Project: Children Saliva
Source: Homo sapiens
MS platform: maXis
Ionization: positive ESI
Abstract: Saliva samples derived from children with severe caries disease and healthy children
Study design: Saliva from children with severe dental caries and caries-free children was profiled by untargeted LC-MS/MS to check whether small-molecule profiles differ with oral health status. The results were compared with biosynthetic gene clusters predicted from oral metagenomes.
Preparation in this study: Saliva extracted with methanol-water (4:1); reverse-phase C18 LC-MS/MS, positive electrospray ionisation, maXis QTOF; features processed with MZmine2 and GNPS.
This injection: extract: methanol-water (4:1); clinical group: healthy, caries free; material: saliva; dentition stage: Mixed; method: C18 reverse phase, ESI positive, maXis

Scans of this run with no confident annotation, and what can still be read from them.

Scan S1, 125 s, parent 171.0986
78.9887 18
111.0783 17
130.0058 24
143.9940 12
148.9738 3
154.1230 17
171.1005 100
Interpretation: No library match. No formula scored well. Precursor loses C2H4O2 to 111.0783.

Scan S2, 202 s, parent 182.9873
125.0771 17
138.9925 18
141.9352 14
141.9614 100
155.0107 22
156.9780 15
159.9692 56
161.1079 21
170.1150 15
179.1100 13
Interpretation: Likely inorganic or metal-containing ion. This scan alone may not settle the call. Confidence 0.77.

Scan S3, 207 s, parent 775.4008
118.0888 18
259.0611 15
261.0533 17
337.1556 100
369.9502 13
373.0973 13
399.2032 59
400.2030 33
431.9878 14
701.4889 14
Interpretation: Tentatively COCN(CO)c1nc(N(COC)COC)nc(N(COC)COC)n1 (C14H28N6O6, [2M+Na]+). Class: Organonitrogen compounds. This ion alone may not settle the call. Confidence 0.65.

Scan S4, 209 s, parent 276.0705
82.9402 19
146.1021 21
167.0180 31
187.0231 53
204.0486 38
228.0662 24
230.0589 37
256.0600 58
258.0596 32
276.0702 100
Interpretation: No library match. No formula scored well. Precursor loses H2O to 258.0596, CH4S to 228.0662.

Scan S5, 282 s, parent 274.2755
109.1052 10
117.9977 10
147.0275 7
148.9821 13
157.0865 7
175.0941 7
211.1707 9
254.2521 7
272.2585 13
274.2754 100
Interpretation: Ion formula probably C16H36NO2+. This scan alone may not settle the call.

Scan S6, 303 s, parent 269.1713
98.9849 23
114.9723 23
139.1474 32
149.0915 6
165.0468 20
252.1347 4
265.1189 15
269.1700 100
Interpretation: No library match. No formula scored well. By mass alone: 149.0915 C5H13N2O3+, 139.1474 C10H19+.

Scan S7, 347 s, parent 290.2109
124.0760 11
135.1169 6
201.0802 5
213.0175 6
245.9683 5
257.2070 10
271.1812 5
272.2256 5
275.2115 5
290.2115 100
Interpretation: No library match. No formula scored well. By mass alone: 135.1169 C10H15+, 124.0760 C7H10NO+.

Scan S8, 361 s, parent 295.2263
93.0680 21
121.1028 14
123.1137 13
135.1174 33 C10H15+
179.1435 61 C12H19O+
189.1219 13
277.2150 100 C18H29O2+
278.2157 46
293.1556 14
293.2132 24
Interpretation: Tentatively the lipid FA 18:3;O (C18H30O3, [M+H]+). Confidence 0.56.

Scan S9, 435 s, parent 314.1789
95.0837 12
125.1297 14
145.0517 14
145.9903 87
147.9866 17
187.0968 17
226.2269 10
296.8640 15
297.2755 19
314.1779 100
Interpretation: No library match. Formula candidates: C16H28NO3S+ 0.12.

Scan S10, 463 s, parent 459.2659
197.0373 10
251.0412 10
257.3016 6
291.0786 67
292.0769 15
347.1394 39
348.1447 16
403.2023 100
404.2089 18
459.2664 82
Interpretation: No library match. No formula scored well. Precursor loses C4H8 to 403.2023.

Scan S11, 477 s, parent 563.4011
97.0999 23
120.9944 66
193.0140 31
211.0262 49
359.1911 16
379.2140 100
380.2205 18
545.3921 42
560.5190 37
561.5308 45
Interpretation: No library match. No formula scored well. Precursor loses H2O to 545.3921.

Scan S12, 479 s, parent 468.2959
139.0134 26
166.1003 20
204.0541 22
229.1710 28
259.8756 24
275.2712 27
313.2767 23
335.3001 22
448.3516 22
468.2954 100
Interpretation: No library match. No formula scored well. By mass alone: 139.0134 C5H3N2O3+.

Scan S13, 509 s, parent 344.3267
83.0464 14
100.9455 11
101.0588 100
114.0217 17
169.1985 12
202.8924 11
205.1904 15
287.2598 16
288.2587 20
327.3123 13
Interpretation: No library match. Formula candidates: C19H42N3O2+ 0.08.

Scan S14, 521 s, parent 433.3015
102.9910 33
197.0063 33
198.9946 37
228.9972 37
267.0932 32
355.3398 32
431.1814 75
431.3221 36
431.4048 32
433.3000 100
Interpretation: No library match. No formula scored well.

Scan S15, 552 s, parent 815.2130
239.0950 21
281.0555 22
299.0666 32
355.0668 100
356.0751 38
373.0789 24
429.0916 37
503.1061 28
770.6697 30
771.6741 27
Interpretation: Likely siloxane background ion. This scan alone may not settle the call. Confidence 0.93.

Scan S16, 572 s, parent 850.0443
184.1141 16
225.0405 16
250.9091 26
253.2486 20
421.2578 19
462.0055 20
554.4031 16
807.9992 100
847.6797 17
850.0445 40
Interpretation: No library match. No formula scored well. Precursor loses C3H6 to 807.9992.

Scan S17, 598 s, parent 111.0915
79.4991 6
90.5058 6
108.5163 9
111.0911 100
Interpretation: Ion formula probably C6H11N2+. Possibly formed in the source.
